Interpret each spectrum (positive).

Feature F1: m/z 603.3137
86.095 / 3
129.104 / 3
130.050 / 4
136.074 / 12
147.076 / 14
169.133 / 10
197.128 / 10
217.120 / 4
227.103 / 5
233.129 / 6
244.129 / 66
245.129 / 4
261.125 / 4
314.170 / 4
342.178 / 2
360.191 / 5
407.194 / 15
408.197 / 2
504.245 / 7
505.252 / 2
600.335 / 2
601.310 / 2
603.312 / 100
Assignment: Likely CC(C)C(N)C(=O)N1CCCC1C(=O)NC(Cc1ccc(O)cc1)C(=O)N1CCCC1C(=O)NC(CCC(N)=O)C(=O)O or a close isomer (C29H42N6O8, [M+H]+). Likely class: Polypeptides. Elutes at 2.3 min.
Fragment ions: 86.095: C5H12N+; 130.050: C5H8NO3+; 136.074: C8H10NO+; 147.076: C5H11N2O3+; 169.133: C9H17N2O+; 197.128: C10H17N2O2+; 233.129: C13H17N2O2+; 244.129: C10H18N3O4+; 245.129: C14H17N2O2+; 261.125: C19H17O+; 314.170: C14H24N3O5+; 360.191: C19H26N3O4+; 504.245: C24H34N5O7+ (loss of C5H9NO)
Structure candidates for C29H42N6O8 [M+H]+, most likely first: CC(C)C(N)C(=O)N1CCCC1C(=O)NC(Cc1ccc(O)cc1)C(=O)N1CCCC1C(=O)NC(CCC(N)=O)C(=O)O 75%; other 25%

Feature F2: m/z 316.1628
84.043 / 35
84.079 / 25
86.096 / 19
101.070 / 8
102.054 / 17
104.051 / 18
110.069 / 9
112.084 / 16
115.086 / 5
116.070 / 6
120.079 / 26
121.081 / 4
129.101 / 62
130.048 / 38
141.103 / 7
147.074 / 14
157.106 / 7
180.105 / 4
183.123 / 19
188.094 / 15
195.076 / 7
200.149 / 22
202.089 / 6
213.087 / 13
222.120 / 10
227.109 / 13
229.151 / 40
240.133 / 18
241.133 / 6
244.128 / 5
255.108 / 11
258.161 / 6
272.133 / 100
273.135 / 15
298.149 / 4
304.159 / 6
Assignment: Low-mass fragments fit 141.103 C7H13N2O+, 116.070 C5H10NO2+, 115.086 C5H11N2O+, 102.054 C4H8NO2+, 101.070 C4H9N2O+, 86.096 C5H12N+, 84.079 C5H10N+. Candidate ion formulas, none certain: C12H22N5O5+ (84% of fragment height). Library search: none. Elutes at 2.3 min.

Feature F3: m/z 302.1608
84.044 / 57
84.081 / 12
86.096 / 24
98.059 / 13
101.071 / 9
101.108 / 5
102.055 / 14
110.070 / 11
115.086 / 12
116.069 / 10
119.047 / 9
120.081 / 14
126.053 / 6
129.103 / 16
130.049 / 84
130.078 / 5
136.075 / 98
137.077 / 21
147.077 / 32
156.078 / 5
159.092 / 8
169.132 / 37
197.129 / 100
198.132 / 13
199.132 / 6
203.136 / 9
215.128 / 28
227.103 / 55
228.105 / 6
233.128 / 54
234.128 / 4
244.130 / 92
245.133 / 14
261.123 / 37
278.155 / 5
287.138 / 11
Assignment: Low-mass fragments fit 130.049 C5H8NO3+, 129.103 C6H13N2O+, 120.081 C8H10N+, 116.069 C5H10NO2+, 115.086 C5H11N2O+, 102.055 C4H8NO2+, 101.071 C4H9N2O+, 86.096 C5H12N+, 84.081 C5H10N+, 84.044 C4H6NO+. Candidate ion formulas, none certain: C15H20N5O2+ (82% of fragment height). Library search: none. Elutes at 2.3 min.

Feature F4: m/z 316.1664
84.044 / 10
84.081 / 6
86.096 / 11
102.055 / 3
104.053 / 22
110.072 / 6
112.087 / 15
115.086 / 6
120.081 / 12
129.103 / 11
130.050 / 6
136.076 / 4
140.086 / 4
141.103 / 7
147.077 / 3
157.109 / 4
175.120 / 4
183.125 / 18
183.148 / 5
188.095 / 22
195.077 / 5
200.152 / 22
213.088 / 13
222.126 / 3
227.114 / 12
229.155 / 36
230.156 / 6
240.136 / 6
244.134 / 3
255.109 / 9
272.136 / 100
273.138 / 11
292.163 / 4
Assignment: Low-mass fragments fit 141.103 C7H13N2O+, 130.050 C5H8NO3+, 120.081 C8H10N+, 115.086 C5H11N2O+, 86.096 C5H12N+, 84.081 C5H10N+, 84.044 C4H6NO+. No confident formula. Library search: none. Elutes at 2.3 min.

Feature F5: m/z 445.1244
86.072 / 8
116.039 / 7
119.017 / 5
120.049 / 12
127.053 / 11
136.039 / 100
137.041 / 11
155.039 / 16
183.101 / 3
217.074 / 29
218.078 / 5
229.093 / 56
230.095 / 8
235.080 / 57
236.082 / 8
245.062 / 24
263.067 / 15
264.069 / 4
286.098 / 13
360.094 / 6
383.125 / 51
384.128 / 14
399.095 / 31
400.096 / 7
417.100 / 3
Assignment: Candidate ion formulas, none certain: C22H25N2O4S2+ (93% of fragment height). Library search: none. Elutes at 2.8 min.

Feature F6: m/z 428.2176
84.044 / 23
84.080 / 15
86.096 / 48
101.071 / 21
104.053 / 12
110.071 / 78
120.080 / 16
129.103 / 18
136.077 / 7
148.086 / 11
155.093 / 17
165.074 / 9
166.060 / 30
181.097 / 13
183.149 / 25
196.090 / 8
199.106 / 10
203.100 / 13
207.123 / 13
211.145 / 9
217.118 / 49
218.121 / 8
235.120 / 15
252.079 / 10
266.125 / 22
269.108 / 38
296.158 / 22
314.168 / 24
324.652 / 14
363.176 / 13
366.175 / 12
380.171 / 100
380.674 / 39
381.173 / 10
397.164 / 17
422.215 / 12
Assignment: Low-mass fragments fit 120.080 C8H10N+, 101.071 C4H9N2O+, 86.096 C5H12N+, 84.080 C5H10N+, 84.044 C4H6NO+. Candidate ion formulas, none certain: C23H30N3O5+ (81% of fragment height). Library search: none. Elutes at 2.3 min.

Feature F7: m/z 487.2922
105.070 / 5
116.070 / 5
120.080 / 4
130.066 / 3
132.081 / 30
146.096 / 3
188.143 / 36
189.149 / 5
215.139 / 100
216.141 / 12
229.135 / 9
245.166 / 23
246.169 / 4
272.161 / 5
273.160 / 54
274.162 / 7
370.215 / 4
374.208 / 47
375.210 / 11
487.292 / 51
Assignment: C26H39N4O5+; most likely C26H38N4O5 as [M+H]+. No structure assigned. Elutes at 2.9 min.
Fragment ions: 105.070: C8H9+; 116.070: C5H10NO2+; 120.080: C8H10N+; 132.081: C9H10N+; 188.143: C13H18N+; 215.139: C10H19N2O3+; 245.166: C15H21N2O+; 273.160: C16H21N2O2+; 487.292: C26H39N4O5+ precursor

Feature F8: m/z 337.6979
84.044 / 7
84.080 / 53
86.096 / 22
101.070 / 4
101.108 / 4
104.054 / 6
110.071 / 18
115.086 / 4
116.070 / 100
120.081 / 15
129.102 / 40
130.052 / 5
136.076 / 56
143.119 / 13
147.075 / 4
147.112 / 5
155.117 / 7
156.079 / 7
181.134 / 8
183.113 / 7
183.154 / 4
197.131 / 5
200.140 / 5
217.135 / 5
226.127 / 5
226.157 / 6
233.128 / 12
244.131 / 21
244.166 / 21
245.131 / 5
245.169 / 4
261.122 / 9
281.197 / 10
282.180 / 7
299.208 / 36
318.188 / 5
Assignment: Low-mass fragments fit 136.076 C8H10NO+, 120.081 C8H10N+, 116.070 C5H10NO2+, 86.096 C5H12N+, 84.080 C5H10N+, 84.044 C4H6NO+. No confident formula. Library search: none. Elutes at 2.3 min.

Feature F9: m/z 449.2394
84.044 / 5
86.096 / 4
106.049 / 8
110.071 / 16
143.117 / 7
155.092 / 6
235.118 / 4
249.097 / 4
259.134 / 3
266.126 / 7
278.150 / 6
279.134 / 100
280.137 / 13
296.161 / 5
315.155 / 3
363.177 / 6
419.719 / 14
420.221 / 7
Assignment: C22H33N4O6+; most likely C22H32N4O6 as [M+H]+. No structure assigned. Elutes at 2.3 min.
Fragment ions: 84.044: C4H6NO+; 106.049: C3H8NO3+; 110.071: C5H8N3+; 143.117: C7H15N2O+; 155.092: C6H11N4O+; 278.150: C14H20N3O3+; 279.134: C14H19N2O4+; 363.177: C20H27O6+ (loss of C2H6N4)

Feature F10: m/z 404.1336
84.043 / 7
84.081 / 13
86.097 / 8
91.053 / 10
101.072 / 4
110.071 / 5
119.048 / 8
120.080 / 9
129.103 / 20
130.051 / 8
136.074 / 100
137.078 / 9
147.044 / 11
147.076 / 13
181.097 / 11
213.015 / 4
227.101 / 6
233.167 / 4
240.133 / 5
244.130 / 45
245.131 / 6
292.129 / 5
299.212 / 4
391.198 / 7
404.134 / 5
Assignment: C14H23N5O7P+; most likely C14H22N5O7P as [M+H]+. No structure assigned. Likely class: Purine nucleotides. A better scan would help confirm this. Elutes at 2.2 min.
Fragment ions: 84.081: C5H10N+; 86.097: C5H12N+; 91.053: C7H7+; 101.072: C4H9N2O+; 120.080: C8H10N+; 147.044: C9H7O2+; 147.076: C5H11N2O3+; 227.101: C10H15N2O4+; 240.133: C11H18N3O3+; 404.134: C14H23N5O7P+ precursor

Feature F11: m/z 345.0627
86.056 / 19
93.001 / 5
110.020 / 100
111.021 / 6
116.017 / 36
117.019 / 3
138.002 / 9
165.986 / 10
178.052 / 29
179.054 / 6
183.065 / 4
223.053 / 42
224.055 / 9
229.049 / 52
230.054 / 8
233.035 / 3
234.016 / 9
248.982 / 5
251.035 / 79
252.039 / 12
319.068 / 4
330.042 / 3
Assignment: Candidate ion formulas, none certain: C13H12F3N4O2S+ (92% of fragment height). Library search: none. Elutes at 2.7 min.

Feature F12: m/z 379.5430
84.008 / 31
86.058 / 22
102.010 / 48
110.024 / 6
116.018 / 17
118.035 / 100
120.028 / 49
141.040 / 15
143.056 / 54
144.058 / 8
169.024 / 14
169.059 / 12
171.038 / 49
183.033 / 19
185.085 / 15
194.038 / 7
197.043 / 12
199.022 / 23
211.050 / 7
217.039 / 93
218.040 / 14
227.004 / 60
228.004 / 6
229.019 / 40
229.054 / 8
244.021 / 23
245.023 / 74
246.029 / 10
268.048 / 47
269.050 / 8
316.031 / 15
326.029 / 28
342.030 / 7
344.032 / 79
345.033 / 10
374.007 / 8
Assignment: Low-mass fragments fit 171.038 C6H7N2O4+, 110.024 C5H4NO2+, 84.008 C3H2NO2+. No confident formula. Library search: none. Elutes at 2.7 min.

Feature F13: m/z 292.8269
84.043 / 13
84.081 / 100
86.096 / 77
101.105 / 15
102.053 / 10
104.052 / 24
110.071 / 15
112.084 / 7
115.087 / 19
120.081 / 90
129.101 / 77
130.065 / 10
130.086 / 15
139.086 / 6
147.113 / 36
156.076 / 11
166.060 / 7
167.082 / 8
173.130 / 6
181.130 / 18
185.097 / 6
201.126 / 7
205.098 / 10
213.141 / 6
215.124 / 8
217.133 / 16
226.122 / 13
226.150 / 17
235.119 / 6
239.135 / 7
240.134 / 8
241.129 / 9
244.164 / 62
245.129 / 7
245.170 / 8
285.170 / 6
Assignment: Low-mass fragments fit 86.096 C5H12N+, 84.081 C5H10N+. No confident formula. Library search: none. Elutes at 2.3 min.

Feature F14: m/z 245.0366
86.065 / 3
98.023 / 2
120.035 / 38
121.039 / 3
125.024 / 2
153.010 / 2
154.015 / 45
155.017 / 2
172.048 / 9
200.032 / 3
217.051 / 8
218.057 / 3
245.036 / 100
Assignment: Candidate ion formulas, none certain: C12H9N2O2S+ (51% of fragment height); C7H14KN2O3S+ (67% of fragment height). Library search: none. Elutes at 2.6 min.

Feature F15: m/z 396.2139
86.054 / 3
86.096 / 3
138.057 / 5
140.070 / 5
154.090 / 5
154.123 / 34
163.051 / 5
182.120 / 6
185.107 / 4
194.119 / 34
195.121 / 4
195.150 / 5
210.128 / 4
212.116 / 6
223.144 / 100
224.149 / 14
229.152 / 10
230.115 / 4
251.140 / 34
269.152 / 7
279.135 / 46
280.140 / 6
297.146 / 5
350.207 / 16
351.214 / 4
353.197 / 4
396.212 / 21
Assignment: C19H30N3O6+; most likely C19H29N3O6 as [M+H]+. No structure assigned. Likely class: Carboxylic acids and derivatives. Elutes at 3.0 min.
Fragment ions: 140.070: C7H10NO2+; 154.123: C9H16NO+; 195.150: C11H19N2O+; 212.116: C13H14N3+; 223.144: C12H19N2O2+; 229.152: C11H21N2O3+; 269.152: C18H21O2+; 279.135: C17H17N3O+•; 350.207: C18H28N3O4+ (loss of CH2O2); 396.212: C19H30N3O6+ precursor

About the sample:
Source given for the study: Homo sapiens
Acquired on: maXis
Sample: method: C18 reverse phase, positive ESI, maXis Impact HD; medium: tryptic soy broth; material: culture supernatant; extract: SPE, 100% methanol elution; setting: anaerobic; strain: Clostridium cadaveris CC88A
Dataset: HMP cultures full set
Accession: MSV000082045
